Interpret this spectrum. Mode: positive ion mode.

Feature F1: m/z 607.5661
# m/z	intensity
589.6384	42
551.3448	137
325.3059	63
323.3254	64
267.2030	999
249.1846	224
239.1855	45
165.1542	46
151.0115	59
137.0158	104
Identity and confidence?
Composition C39H75O4+; not identified further. This scan alone may not settle the call. tR 3911 s.

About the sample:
Organism: Homo sapiens
Acquired on: LTQ Orbitrap Velos
Material: Calu-3 2B4 cells
Method: lipidomics, positive mode
Treatment: icMERS-CoV infection
Time: 3 hours
Title: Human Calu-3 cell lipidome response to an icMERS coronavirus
